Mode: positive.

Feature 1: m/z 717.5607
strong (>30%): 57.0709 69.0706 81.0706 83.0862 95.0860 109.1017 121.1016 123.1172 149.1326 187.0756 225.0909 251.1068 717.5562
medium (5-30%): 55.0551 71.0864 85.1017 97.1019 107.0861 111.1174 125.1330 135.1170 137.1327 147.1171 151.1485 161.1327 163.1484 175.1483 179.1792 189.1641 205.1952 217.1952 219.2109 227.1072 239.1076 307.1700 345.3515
The ion is C51H73O2+. Class: Prenol lipids. A better scan would help confirm this. RT = 28.2 min

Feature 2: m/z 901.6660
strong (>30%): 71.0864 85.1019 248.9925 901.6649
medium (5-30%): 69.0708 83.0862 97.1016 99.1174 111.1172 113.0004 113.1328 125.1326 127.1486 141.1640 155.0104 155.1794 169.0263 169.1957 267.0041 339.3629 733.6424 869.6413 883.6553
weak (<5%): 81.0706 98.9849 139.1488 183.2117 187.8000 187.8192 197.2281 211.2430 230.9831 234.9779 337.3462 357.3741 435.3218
Assigned ions: 869.6413 C46H95O10P2+, 111.1172 C8H15+, 99.1174 C7H15+, 97.1016 C7H13+, 85.1019 C6H13+, 71.0864 C5H11+. Tentatively PGP-Me, COP(=O)(O)OCC(O)COP(=O)(O)OCC(COCCC(C)CCCC(C)CCCC(C)CCCC(C)C)OCCC(C)CCCC(C)CCCC(C)CCCC(C)C or a related isomer (C47H98O11P2, [M+H]+). RT = 28.2 min.
Possible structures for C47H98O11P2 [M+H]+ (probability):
- PGP-Me, COP(=O)(O)OCC(O)COP(=O)(O)OCC(COCCC(C)CCCC(C)CCCC(C)CCCC(C)C)OCCC(C)CCCC(C)CCCC(C)CCCC(C)C (0.54)
- not listed (0.46)

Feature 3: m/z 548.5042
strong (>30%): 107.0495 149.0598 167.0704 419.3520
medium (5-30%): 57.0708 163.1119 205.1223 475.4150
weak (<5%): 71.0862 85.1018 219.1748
Likely Irganox 1076, CCCCCCCCCCCCCCCCCCOC(=O)CCc1cc(C(C)(C)C)c(O)c(C(C)(C)C)c1 or a close isomer (C35H62O3, [M+NH4]+). Class: Fatty Acyls. RT = 28.2 min.
Possible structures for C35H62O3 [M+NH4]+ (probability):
- Irganox 1076, CCCCCCCCCCCCCCCCCCOC(=O)CCc1cc(C(C)(C)C)c(O)c(C(C)(C)C)c1 (0.73)
- octadecyl 3-(2,3-ditert-butyl-4-hydroxyphenyl)propanoate, CCCCCCCCCCCCCCCCCCOC(=O)CCc1ccc(O)c(C(C)(C)C)c1C(C)(C)C (0.05)
- not listed (0.22)

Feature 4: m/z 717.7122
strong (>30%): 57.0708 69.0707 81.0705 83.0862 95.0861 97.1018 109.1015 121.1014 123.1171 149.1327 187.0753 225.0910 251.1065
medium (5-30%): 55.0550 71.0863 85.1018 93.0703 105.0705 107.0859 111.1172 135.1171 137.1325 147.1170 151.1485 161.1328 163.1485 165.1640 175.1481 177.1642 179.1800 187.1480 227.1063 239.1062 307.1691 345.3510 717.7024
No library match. Formula: undetermined. Small ions: 95.0861 C7H11+, 83.0862 C6H11+, 81.0705 C6H9+. RT = 28.2 min

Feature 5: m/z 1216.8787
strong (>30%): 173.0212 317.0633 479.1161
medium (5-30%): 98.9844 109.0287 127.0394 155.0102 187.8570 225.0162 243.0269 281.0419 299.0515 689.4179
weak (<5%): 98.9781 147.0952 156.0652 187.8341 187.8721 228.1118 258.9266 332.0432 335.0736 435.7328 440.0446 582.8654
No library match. Formula: undetermined. Small ions: 127.0394 C6H7O3+, 109.0287 C6H5O2+. RT = 28.2 min

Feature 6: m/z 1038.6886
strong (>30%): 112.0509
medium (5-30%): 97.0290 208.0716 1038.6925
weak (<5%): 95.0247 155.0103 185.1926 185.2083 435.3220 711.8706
Tentatively CDP-2,3-bis-O-(phytanyl)-glycerol, CC(C)CCCC(C)CCCC(C)CCCC(C)CCOCC(COP(=O)(O)OP(=O)(O)OCC1OC(n2ccc(N)nc2=O)C(O)C1O)OCCC(C)CCCC(C)CCCC(C)CCCC(C)C or a related isomer (C52H101N3O13P2, [M+H]+). RT = 28.3 min.
Possible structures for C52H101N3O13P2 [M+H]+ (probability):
- CDP-2,3-bis-O-(phytanyl)-glycerol, CC(C)CCCC(C)CCCC(C)CCCC(C)CCOCC(COP(=O)(O)OP(=O)(O)OCC1OC(n2ccc(N)nc2=O)C(O)C1O)OCCC(C)CCCC(C)CCCC(C)CCCC(C)C (0.36)
- not listed (0.64)

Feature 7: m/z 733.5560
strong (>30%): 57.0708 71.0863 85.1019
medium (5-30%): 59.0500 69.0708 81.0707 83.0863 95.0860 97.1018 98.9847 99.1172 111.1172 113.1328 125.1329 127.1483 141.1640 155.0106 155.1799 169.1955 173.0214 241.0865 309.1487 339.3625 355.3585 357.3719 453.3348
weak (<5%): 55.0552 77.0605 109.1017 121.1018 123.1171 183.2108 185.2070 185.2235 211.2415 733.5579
Best ion formula, uncertain: C51H73O3+. This ion alone may not settle the call. RT = 28.3 min

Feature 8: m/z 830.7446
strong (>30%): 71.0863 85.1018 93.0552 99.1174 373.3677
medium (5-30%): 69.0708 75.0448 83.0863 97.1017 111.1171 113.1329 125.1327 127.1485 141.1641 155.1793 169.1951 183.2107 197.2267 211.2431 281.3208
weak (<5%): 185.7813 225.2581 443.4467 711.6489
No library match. Formula: undetermined. Small ions: 93.0552 C3H9O3+, 85.1018 C6H13+, 71.0863 C5H11+. RT = 28.3 min

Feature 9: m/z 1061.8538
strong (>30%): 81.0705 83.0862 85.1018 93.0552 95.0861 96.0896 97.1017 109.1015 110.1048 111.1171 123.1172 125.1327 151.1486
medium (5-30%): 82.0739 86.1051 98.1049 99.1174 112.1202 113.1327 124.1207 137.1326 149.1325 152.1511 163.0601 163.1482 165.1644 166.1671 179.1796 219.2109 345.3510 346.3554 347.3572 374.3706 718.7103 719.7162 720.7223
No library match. Formula: undetermined. Small ions: 109.1015 C8H13+, 95.0861 C7H11+, 85.1018 C6H13+. RT = 28.3 min

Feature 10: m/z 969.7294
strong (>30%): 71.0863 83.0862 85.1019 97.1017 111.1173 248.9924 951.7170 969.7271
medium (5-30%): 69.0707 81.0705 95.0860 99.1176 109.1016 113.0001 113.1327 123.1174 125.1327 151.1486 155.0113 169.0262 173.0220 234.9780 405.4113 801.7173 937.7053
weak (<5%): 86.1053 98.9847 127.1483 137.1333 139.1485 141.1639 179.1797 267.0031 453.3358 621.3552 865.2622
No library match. Formula: undetermined. Neutral losses: CH4O to 937.7053. Small ions: 111.1173 C8H15+, 85.1019 C6H13+, 71.0863 C5H11+. RT = 28.3 min

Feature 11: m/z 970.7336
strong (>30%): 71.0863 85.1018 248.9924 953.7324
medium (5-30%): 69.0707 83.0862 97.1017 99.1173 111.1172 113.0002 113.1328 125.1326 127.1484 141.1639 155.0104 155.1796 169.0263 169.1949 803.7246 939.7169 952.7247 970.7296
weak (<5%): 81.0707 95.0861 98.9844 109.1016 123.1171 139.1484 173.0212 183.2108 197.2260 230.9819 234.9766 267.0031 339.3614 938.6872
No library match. Formula: undetermined. Small ions: 111.1172 C8H15+, 85.1018 C6H13+, 71.0863 C5H11+. RT = 28.3 min

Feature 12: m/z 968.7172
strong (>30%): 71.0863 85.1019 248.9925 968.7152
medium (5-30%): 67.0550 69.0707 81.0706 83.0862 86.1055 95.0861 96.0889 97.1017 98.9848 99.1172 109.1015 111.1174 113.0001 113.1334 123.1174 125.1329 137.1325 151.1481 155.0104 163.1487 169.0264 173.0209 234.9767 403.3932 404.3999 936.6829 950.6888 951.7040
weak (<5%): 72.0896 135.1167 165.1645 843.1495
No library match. Formula: undetermined. Small ions: 85.1019 C6H13+, 83.0862 C6H11+, 71.0863 C5H11+. RT = 28.3 min

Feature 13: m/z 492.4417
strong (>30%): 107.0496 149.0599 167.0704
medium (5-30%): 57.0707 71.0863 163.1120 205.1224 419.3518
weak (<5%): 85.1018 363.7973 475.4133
Peaks explained: 167.0704 C9H11O3+, 163.1120 C11H15O+, 149.0599 C9H9O2+, 107.0496 C7H7O+. Tentatively octadecyl 3-(3-tert-butyl-4-hydroxyphenyl)propanoate, CCCCCCCCCCCCCCCCCCOC(=O)CCc1ccc(O)c(C(C)(C)C)c1 or a related isomer (C31H54O3, [M+NH4]+). Class: Fatty Acyls. RT = 28.3 min.
Possible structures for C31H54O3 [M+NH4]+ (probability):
- octadecyl 3-(3-tert-butyl-4-hydroxyphenyl)propanoate, CCCCCCCCCCCCCCCCCCOC(=O)CCc1ccc(O)c(C(C)(C)C)c1 (0.41)
- tetradecyl 3-(3,5-ditert-butyl-4-hydroxyphenyl)propanoate, CCCCCCCCCCCCCCOC(=O)CCc1cc(C(C)(C)C)c(O)c(C(C)(C)C)c1 (0.04)
- not listed (0.55)

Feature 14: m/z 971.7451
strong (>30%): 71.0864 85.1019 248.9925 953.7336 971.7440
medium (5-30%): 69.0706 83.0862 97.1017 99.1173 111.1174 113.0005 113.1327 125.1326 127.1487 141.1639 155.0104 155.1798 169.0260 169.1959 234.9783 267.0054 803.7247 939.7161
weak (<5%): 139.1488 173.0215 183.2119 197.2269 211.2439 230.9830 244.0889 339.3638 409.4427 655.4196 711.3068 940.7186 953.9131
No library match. Formula: undetermined. Small ions: 99.1173 C7H15+, 85.1019 C6H13+, 71.0864 C5H11+. RT = 28.3 min

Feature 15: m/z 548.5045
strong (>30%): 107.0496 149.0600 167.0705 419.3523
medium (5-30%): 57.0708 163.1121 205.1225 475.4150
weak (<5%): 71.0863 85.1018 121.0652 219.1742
Likely Irganox 1076, CCCCCCCCCCCCCCCCCCOC(=O)CCc1cc(C(C)(C)C)c(O)c(C(C)(C)C)c1 or a close isomer (C35H62O3, [M+NH4]+). Class: Fatty Acyls. RT = 28.4 min.
Possible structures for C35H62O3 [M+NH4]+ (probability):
- Irganox 1076, CCCCCCCCCCCCCCCCCCOC(=O)CCc1cc(C(C)(C)C)c(O)c(C(C)(C)C)c1 (0.73)
- octadecyl 3-(2,3-ditert-butyl-4-hydroxyphenyl)propanoate, CCCCCCCCCCCCCCCCCCOC(=O)CCc1ccc(O)c(C(C)(C)C)c1C(C)(C)C (0.05)
- not listed (0.22)

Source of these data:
Species: Halapricum desulfurican
MS platform: Q Exactive
Study design: Intact polar lipids of haloarchaea isolated from hypersaline lakes were profiled by LC-MS/MS. Each species or strain was run once, so the design compares organisms without replicates.
This injection: strain: HSR12-1; material: archaeal cells, intact polar lipids
Dataset: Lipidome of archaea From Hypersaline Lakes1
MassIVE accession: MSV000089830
